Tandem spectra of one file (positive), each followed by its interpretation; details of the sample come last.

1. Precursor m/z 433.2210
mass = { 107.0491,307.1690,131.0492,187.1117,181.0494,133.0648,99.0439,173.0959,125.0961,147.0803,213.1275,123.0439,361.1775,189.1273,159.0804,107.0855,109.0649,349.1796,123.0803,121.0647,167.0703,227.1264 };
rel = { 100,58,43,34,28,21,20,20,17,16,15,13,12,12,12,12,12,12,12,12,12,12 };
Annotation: By mass alone: 167.0703 C9H11O3+, 123.0803 C8H11O+, 123.0439 C7H7O2+, 121.0647 C8H9O+, 109.0649 C7H9O+, 107.0855 C8H11+, 107.0491 C7H7O+, 99.0439 C5H7O2+. Candidate ion formulas, none certain: C24H33O7+ 0.48. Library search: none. It comes off at 243 s.

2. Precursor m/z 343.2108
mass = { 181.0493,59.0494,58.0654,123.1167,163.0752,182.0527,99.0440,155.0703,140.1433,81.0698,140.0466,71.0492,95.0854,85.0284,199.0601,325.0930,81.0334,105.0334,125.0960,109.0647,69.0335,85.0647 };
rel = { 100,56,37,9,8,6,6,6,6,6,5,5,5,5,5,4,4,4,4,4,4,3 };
label = ["C9H9O4+","C3H7O+","","C9H15+","C10H11O2+","","C5H7O2+","C8H11O3+","","C6H9+","","C4H7O+","C7H11+","C4H5O2+","C9H11O5+","","C5H5O+","C7H5O+","","","",""]
Annotation: C18H31O6+; most likely C18H30O6 as [M+H]+. No structure assigned. This scan alone may not settle the call. Confidence 0.74. It comes off at 243 s.

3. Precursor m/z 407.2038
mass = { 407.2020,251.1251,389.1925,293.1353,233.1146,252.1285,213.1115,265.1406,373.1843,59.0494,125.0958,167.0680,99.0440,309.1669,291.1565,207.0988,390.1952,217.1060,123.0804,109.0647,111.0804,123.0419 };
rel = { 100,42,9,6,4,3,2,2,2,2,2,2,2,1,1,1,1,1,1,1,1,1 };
label = ["C20H32NaO7+ (precursor)","C12H20NaO4+","C20H30NaO6+ (loss of H2O)","C14H22NaO5+","C12H18NaO3+","","C11H17O4+","C13H22NaO4+","","C3H7O+","","","","","","","","","","","",""]
Annotation: Ion formula probably C20H32NaO7+. This scan alone may not settle the call. Confidence 0.80. It comes off at 243 s.

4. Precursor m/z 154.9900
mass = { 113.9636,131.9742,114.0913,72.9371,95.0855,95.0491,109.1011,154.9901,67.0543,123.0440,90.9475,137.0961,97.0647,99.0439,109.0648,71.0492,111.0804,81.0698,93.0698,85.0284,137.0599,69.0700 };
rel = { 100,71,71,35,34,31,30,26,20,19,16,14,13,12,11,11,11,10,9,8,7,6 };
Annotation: Probably not a sample metabolite as such: iron adduct ion, FeC4H7N2O+. This scan alone may not settle the call. Confidence 0.93. It comes off at 244 s.

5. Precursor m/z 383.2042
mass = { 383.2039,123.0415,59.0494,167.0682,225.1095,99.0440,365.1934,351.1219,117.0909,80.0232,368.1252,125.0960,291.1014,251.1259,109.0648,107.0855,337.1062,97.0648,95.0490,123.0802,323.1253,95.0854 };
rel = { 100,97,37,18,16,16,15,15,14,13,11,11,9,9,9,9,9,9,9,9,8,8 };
label = ["C18H32NaO7+ (precursor)","C5H8NaO2+","C3H7O+","C7H12NaO3+","C10H18NaO4+","C5H7O2+","C18H30NaO6+ (loss of H2O)","","C6H13O2+","","","","","C12H20NaO4+","C7H9O+","C8H11+","","C6H9O+","C6H7O+","C8H11O+","","C7H11+"]
Annotation: Ion formula probably C18H32NaO7+. This ion alone may not settle the call. Confidence 0.75. It comes off at 245 s.

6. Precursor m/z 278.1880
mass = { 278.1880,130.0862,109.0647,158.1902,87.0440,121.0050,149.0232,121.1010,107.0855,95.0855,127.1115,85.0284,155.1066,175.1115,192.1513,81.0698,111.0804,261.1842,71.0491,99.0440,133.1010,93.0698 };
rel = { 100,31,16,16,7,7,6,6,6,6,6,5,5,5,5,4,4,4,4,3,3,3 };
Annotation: By mass alone: 158.1902 C10H24N+, 155.1066 C9H15O2+, 133.1010 C10H13+, 130.0862 C6H12NO2+, 127.1115 C8H15O+, 121.1010 C9H13+, 111.0804 C7H11O+, 109.0647 C7H9O+, 107.0855 C8H11+, 99.0440 C5H7O2+, 95.0855 C7H11+, 93.0698 C7H9+, 87.0440 C4H7O2+, 85.0284 C4H5O2+, 81.0698 C6H9+, 71.0491 C4H7O+. No confident formula. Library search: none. It comes off at 248 s.

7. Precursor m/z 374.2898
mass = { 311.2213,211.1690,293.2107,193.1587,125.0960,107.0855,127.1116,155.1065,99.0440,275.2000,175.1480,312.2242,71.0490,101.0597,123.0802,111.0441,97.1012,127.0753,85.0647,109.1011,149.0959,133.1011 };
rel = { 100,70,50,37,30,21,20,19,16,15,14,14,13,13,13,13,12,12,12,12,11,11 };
label = ["C18H31O4+ (loss of C2H9NO)","C13H23O2+","C18H29O3+ (loss of C2H11NO2)","C13H21O+","","C8H11+","C8H15O+","C9H15O2+","C5H7O2+","C18H27O2+ (loss of C2H13NO3)","C13H19+","","C4H7O+","C5H9O2+","C8H11O+","C6H7O2+","C7H13+","C7H11O2+","C5H9O+","C8H13+","C10H13O+","C10H13+"]
Annotation: Composition C20H40NO5+; not identified further. This scan alone may not settle the call. Confidence 0.91. It comes off at 249 s.

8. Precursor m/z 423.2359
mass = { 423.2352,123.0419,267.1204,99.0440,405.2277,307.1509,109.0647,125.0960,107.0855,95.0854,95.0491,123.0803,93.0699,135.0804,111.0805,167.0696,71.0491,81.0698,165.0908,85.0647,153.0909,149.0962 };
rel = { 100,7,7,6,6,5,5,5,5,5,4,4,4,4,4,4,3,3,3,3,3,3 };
label = ["C21H36NaO7+ (precursor)","C5H8NaO2+","C12H20NaO5+","C5H7O2+","","C15H24NaO5+","C7H9O+","","C8H11+","C7H11+","C6H7O+","C8H11O+","C7H9+","C9H11O+","C7H11O+","C9H11O3+","C4H7O+","C6H9+","C10H13O2+","C5H9O+","C9H13O2+","C10H13O+"]
Annotation: Ion formula probably C21H36NaO7+. This scan alone may not settle the call. Confidence 0.53. It comes off at 250 s.

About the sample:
Source given for the study: built environment
Acquired on: Q Exactive
Preparation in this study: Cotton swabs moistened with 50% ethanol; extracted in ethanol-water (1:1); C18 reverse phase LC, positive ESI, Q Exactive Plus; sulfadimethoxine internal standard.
Extract: 50% ethanol
Method: C18 positive ESI Q Exactive Plus
Material: metal surface swab
Setting: office building
Surface location: building_door_handle
Project: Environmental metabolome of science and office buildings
